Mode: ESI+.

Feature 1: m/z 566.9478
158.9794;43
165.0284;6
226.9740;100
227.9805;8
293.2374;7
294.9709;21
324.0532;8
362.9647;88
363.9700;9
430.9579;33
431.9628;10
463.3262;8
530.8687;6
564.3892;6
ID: Reads as inorganic or metal-containing ion. This scan alone may not settle the call. Confidence 0.52. Retention time: 751 s.

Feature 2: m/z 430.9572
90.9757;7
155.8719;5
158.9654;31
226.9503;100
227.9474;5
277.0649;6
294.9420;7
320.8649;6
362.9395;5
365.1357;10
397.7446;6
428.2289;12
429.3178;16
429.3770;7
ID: Reads as inorganic or metal-containing ion. Confidence 0.80. Retention time: 696 s.

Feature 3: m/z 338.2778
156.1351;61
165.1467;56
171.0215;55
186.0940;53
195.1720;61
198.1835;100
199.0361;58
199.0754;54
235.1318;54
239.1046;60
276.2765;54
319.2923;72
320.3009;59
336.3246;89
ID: Tentative composition C21H37O3+. What was isolated is the M+1 isotope of that ion. Retention time: 446 s.

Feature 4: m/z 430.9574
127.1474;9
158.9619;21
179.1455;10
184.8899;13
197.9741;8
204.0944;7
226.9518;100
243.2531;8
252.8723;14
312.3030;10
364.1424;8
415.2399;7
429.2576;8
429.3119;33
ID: Reads as inorganic or metal-containing ion. This scan alone may not settle the call. Confidence 0.71. Retention time: 664 s.

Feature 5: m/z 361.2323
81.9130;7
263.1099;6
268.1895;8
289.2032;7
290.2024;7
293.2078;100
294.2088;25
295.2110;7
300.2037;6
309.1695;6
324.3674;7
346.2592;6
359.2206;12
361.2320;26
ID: Tentative composition C20H34NaO4+. This ion alone may not settle the call. Confidence 0.64. Retention time: 328 s.

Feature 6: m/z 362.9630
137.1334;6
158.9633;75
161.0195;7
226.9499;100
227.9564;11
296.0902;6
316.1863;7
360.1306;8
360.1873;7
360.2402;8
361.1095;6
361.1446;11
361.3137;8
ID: Reads as inorganic or metal-containing ion. Confidence 0.80. Retention time: 692 s.

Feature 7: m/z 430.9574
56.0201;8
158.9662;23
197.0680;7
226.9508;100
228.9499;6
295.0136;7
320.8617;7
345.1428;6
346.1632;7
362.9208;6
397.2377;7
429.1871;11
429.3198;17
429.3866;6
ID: Reads as inorganic or metal-containing ion. Confidence 0.80. Retention time: 695 s.

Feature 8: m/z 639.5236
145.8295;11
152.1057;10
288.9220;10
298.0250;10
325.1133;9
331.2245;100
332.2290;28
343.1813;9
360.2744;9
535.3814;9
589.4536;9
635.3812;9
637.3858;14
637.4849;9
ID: Tentative composition C38H71O7+. This ion alone may not settle the call. Confidence 0.57. Retention time: 455 s.
Assigned peaks: m/z 331.2245 C21H31O3+

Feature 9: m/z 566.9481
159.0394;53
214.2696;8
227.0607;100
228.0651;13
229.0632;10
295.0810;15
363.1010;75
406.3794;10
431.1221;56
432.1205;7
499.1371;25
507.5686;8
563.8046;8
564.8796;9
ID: Reads as inorganic or metal-containing ion. This scan alone may not settle the call. Confidence 0.50. Retention time: 750 s.

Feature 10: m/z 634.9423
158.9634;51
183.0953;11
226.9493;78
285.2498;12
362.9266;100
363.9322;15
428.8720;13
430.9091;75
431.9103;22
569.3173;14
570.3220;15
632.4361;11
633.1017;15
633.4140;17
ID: Reads as inorganic or metal-containing ion. This scan alone may not settle the call. Confidence 0.73. Retention time: 702 s.

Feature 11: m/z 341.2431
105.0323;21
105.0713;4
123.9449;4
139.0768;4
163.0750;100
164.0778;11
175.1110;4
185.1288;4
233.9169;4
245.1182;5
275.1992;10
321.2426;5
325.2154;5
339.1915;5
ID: Tentative composition C21H34NaO2+. This ion alone may not settle the call. Confidence 0.58. Retention time: 358 s.
Assigned peaks: m/z 325.2154 C20H30NaO2+ (CH4 lost); m/z 163.0750 C10H11O2+ (C11H23Na lost); m/z 139.0768 C8H11O2+; m/z 105.0713 C8H9+

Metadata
Species: Cyanobacteria
Instrument: maXis
Preparation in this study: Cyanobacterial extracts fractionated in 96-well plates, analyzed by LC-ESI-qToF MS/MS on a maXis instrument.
Method: LC-ESI-qToF MS/MS, maXis
Dataset: Cyanobacteria
Accession: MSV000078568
